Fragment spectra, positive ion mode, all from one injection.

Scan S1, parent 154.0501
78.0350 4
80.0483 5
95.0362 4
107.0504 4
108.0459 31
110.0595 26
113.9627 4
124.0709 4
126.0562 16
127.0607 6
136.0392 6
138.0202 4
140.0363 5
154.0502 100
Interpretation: Composition C7H8NO3+; not identified further. This scan alone may not settle the call. Observed at 27 s.

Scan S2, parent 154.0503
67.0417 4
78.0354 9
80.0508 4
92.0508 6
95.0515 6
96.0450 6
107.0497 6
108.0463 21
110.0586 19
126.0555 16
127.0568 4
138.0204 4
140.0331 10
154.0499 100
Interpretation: Ion C7H8NO3+, likely [M+H]+ of C7H7NO3; structure open. Observed at 29 s.

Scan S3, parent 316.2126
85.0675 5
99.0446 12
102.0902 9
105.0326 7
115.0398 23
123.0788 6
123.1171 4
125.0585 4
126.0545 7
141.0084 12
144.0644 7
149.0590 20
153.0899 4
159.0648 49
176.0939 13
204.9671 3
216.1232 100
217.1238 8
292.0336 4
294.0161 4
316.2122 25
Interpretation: Tentatively COC(=O)CCC(=O)OCCN1C(C)(C)CC(O)CC1(C)C (C16H29NO5, [M+H]+). Observed at 89 s.
Peak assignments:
99.0446: C5H7O2+
102.0902: C5H12NO+
105.0326: C7H5O+
115.0398: C5H7O3+
123.1171: C9H15+ (C7H15NO5 lost)
126.0545: C6H8NO2+ (C10H22O3 lost)
144.0644: C6H10NO3+ (C10H20O2 lost)
149.0590: C9H9O2+ (C7H21NO3 lost)
159.0648: C7H11O4+ (C9H19NO lost)
216.1232: C10H18NO4+ (C6H12O lost)
316.2122: C16H30NO5+ (precursor)
Possible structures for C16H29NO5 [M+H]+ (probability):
COC(=O)CCC(=O)OCCN1C(C)(C)CC(O)CC1(C)C, p=0.52
C=C(CC(=O)OC)OOCCN1C(C)(C)CC(O)CC1(C)C, p=0.06
COC(=O)CCC(=O)OCCN1C(C)(C)CCC(O)C1(C)C, p=0.03
none of these, p=0.39

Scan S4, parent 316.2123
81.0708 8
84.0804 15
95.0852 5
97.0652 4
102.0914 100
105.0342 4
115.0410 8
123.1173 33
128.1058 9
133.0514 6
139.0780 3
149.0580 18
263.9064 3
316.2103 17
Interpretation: Ion C16H30NO5+, likely [M+H]+ of C16H29NO5; structure open. Observed at 135 s.
Peak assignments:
81.0708: C6H9+
84.0804: C5H10N+
95.0852: C7H11+
97.0652: C6H9O+
102.0914: C5H12NO+
123.1173: C9H15+ (C7H15NO5 lost)
128.1058: C7H14NO+ (C9H16O4 lost)
316.2103: C16H30NO5+ (precursor)
Possible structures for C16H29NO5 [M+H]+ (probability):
COC(=O)CCC(=O)OCCN1C(C)(C)CC(O)CC1(C)C, p=0.21
COC(=O)CCC(=O)OC1CC(C)(C)N(CCO)C(C)(C)C1 (in silico), p=0.06
none of these, p=0.73

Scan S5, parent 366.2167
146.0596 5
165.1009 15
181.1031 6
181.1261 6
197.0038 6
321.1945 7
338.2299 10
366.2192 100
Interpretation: Ion C22H28N3O2+, likely [M+H]+ of C22H27N3O2; structure open. This scan alone may not settle the call. Observed at 141 s.
Peak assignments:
146.0596: C9H8NO+
165.1009: C9H13N2O+
321.1945: C21H25N2O+ (CH3NO lost)
366.2192: C22H28N3O2+ (precursor)

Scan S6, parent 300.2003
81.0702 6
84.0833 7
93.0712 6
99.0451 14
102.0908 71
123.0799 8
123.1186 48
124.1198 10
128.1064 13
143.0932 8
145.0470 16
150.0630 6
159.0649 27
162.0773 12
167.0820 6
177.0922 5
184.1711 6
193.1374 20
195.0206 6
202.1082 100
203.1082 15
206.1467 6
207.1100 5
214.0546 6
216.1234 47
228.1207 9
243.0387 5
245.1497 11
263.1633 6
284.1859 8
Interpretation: Likely magnesium adduct ion: MgC12H31NO4Na+. Observed at 160 s.

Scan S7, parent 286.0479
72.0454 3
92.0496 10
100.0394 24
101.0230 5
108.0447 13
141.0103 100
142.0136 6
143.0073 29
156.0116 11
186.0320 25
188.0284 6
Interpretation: Low-mass fragments fit 100.0394 C4H6NO2+, 92.0496 C6H6N+. Tentative formulas, best first: C10H12N3O5S+ (score 0.27, explains 98%). Observed at 166 s.

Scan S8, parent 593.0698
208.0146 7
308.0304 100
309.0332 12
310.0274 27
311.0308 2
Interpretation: Best ion formula, uncertain: C24H24Cl2N2NaO10+. Observed at 167 s.

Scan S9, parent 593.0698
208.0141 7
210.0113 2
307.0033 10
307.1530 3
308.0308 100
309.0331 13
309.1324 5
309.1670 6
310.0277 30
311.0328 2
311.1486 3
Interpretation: Best ion formula, uncertain: C24H24Cl2N2NaO10+. Observed at 169 s.

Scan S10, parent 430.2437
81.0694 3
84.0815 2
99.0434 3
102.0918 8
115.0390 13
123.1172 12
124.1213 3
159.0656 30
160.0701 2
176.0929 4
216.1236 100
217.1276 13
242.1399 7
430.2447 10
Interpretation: Likely COC(=O)CCC(=O)OCCN1C(C)(C)CC(OC(=O)CCC(=O)OC)CC1(C)C (C21H35NO8, [M+H]+). Class: Carboxylic acids and derivatives. Observed at 175 s.
Peak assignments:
102.0918: C5H12NO+
115.0390: C5H7O3+
123.1172: C9H15+
159.0656: C7H11O4+
216.1236: C10H18NO4+
242.1399: C12H20NO4+ (C9H16O4 lost)
430.2447: C21H36NO8+ (precursor)
Possible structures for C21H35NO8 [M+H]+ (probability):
COC(=O)CCC(=O)OCCN1C(C)(C)CC(OC(=O)CCC(=O)OC)CC1(C)C, p=0.78
none of these, p=0.22

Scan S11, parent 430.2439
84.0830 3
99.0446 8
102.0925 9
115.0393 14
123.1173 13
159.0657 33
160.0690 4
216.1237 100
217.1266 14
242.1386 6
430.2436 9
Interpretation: Likely COC(=O)CCC(=O)OCCN1C(C)(C)CC(OC(=O)CCC(=O)OC)CC1(C)C (C21H35NO8, [M+H]+). Class: Carboxylic acids and derivatives. Observed at 176 s.
Peak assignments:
99.0446: C5H7O2+
115.0393: C5H7O3+
123.1173: C9H15+
159.0657: C7H11O4+
216.1237: C10H18NO4+
242.1386: C12H20NO4+ (C9H16O4 lost)
430.2436: C21H36NO8+ (precursor)
Possible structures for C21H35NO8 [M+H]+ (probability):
COC(=O)CCC(=O)OCCN1C(C)(C)CC(OC(=O)CCC(=O)OC)CC1(C)C, p=0.78
none of these, p=0.22

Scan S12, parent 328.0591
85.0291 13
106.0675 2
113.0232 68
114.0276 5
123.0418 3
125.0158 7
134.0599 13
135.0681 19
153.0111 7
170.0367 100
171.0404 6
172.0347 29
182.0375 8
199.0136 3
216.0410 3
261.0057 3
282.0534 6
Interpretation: Tentatively xylariamide A, COC(=O)C=CC(=O)NC(Cc1ccc(O)c(Cl)c1)C(=O)O (C14H14ClNO6, [M+H]+). Observed at 188 s.
Peak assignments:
85.0291: C4H5O2+
113.0232: C5H5O3+
125.0158: C7H6Cl+
134.0599: C8H8NO+ (C6H7ClO5 lost)
153.0111: C8H6ClO+ (C6H9NO5 lost)
170.0367: C8H9ClNO+ (C6H6O5 lost)
182.0375: C9H9ClNO+ (C5H6O5 lost)
282.0534: C13H13ClNO4+ (CH2O2 lost)
Possible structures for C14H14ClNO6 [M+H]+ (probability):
xylariamide A, COC(=O)C=CC(=O)NC(Cc1ccc(O)c(Cl)c1)C(=O)O, p=0.68
none of these, p=0.32

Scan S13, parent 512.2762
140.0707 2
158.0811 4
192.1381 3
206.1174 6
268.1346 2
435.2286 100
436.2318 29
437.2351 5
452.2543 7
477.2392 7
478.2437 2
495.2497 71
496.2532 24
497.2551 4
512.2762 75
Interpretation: Losses from the precursor: NH3 to 495.2497. Tentative formulas, best first: C28H38N3O6+ (score 0.73, explains 92%); C26H43NO7P+ (score 0.22, explains 98%). If C28H38N3O6+: peaks explained: 495.2497 C28H35N2O6+, 477.2392 C28H33N2O5+, 452.2543 C26H34N3O4+, 435.2286 C26H31N2O4+, 206.1174 C12H16NO2+, 158.0811 C7H12NO3+. Observed at 206 s.

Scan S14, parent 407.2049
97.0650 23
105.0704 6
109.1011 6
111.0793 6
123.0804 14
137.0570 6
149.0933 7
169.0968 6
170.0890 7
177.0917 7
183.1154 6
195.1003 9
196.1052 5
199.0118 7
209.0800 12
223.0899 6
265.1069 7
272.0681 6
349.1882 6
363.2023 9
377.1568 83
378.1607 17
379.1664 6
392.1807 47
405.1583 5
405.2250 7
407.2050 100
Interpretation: Low-mass fragments fit 109.1011 C8H13+, 105.0704 C8H9+. Observed at 238 s.

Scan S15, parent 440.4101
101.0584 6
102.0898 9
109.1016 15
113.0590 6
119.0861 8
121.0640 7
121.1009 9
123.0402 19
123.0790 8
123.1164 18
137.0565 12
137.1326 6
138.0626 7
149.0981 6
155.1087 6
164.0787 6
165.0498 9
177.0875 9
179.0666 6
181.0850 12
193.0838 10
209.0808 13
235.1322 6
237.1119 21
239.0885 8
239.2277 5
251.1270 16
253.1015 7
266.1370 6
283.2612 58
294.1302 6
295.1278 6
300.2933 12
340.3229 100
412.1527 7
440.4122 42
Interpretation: Best ion formula, uncertain: C27H54NO3+. Observed at 316 s.
Peak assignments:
101.0584: C5H9O2+
102.0898: C5H12NO+
109.1016: C8H13+
113.0590: C6H9O2+
119.0861: C9H11+
121.0640: C8H9O+
121.1009: C9H13+
123.0790: C8H11O+
123.1164: C9H15+
137.1326: C10H17+
283.2612: C18H35O2+ (C9H19NO lost)
340.3229: C21H42NO2+ (C6H12O lost)
440.4122: C27H54NO3+ (precursor)

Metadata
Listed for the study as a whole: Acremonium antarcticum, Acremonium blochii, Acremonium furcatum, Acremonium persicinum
Instrument: impact HD
Preparation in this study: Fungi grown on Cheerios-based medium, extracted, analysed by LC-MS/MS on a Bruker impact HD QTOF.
Method: LC-MS/MS, Bruker impact HD
Medium: Cheerios-based medium
Title: Metabolomic fungi samples grown on a Cheerios-based medium
Accession: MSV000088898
